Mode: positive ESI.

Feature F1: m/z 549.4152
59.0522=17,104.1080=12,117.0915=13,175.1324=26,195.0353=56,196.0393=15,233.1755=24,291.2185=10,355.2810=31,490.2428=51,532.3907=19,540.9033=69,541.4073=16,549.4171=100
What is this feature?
Precursor loses NH3 to 532.3907. Low-mass fragments fit 117.0915 C6H13O2+, 104.1080 C5H14NO+. Often a marker: 104.1080 (choline); isomers are possible. Eluted at 110 s.

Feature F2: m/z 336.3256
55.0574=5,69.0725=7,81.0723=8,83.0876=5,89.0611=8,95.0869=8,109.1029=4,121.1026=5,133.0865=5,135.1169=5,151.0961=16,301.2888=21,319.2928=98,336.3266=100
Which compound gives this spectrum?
The ion is C22H42NO+. Eluted at 113 s.

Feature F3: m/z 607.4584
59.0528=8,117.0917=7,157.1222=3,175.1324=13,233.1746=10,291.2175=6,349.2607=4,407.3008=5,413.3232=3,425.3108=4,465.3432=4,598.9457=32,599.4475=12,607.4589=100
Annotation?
Low-mass fragments fit 117.0917 C6H13O2+. Eluted at 127 s.

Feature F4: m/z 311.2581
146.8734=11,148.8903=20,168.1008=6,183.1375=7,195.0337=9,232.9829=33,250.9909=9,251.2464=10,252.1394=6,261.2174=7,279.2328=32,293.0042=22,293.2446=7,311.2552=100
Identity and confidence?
Precursor loses CH4O to 279.2328. Eluted at 128 s.

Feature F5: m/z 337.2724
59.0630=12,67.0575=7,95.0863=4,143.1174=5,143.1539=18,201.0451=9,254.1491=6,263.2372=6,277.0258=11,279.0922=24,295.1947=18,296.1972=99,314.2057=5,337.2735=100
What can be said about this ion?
Tentative composition C21H37O3+. The call may need more than this one scan. Much of the strong signal is not assigned to this ion. Eluted at 128 s.

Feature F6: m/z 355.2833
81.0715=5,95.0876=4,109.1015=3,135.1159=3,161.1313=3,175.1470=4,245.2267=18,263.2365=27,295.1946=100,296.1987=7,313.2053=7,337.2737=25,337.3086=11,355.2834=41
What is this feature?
Tentative composition C21H39O4+. The call may need more than this one scan. Eluted at 129 s.

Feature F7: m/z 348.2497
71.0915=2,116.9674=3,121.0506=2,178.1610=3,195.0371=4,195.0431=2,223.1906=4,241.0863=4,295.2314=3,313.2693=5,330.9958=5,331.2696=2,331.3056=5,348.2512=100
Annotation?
The ion is C19H35NNaO3+. This ion alone may not settle the call. Eluted at 131 s.

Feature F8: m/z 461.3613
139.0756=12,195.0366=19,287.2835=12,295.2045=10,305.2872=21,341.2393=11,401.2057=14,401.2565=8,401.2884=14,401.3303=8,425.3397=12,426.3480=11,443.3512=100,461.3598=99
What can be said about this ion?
Tentative composition C29H49O4+. Eluted at 132 s.
Fragment ions: m/z 139.0756 C8H11O2+; m/z 425.3397 C29H45O2+ (2 H2O lost); m/z 426.3480 C29H46O2+•; m/z 443.3512 C29H47O3+ (H2O lost); m/z 461.3598 precursor

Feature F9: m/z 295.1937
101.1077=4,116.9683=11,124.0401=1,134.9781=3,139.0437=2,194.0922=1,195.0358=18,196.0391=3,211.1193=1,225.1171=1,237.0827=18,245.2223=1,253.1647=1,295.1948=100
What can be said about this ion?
Low-mass fragments fit 101.1077 C5H13N2+. Eluted at 133 s.

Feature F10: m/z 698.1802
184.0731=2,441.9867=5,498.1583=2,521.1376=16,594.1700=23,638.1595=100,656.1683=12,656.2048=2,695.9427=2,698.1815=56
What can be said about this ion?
Tentative formulas, best first: C25H37N3O18P+ (91% of fragment height). Precursor loses C2H2O to 656.1683, C2H4O2 to 638.1595. Eluted at 135 s.

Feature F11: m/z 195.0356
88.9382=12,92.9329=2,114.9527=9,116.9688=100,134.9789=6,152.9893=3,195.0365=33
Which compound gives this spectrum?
Likely inorganic or metal-containing ion. Eluted at 136 s.

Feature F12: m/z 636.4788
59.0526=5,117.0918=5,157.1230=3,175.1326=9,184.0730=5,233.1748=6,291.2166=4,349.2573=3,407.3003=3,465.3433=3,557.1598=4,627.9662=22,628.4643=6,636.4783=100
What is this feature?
Low-mass fragments fit 157.1230 C9H17O2+, 117.0918 C6H13O2+. Eluted at 137 s.

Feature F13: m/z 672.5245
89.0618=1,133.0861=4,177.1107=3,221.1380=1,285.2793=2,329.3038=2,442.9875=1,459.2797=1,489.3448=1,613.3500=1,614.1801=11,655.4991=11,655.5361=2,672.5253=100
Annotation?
C34H74NO11+; most likely C34H70O11 as [M+NH4]+. No structure assigned. Class: Organooxygen compounds. Eluted at 137 s.
Fragment ions: m/z 133.0861 C6H13O3+; m/z 221.1380 C10H21O5+; m/z 285.2793 C18H37O2+; m/z 329.3038 C20H41O3+; m/z 459.2797 C20H43O11+; m/z 655.4991 C34H71O11+ (NH3 lost); m/z 672.5253 precursor
Candidates for C34H70O11 [M+NH4]+, with the chance of each: 48% CCCCCCCCCCCCCCOCCOCCOCCOCCOCCOCCOCCOCCOCCOCCO; 52% something else

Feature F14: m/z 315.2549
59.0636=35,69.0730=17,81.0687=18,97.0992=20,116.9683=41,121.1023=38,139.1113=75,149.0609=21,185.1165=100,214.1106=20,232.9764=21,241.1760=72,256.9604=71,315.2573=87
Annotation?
Unknown. Eluted at 138 s.

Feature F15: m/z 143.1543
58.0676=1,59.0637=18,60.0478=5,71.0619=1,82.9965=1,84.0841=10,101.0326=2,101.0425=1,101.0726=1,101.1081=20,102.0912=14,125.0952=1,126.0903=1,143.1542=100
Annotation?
Tentative composition C8H19N2+. The call may need more than this one scan. Eluted at 143 s.

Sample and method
Species: Homo sapiens
Study design: Lipidomics of subcutaneous white adipose tissue biopsies from patients carrying different hormone-sensitive lipase (HSL) variants. The design compares wild type, heterozygous and knockout HSL carriers.
Material: white subcutaneous adipose tissue
Method: QTOF positive mode
Study: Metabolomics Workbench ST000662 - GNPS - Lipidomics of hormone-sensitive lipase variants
Keywords: Metabolomics Workbench, ST000662, MS analysis
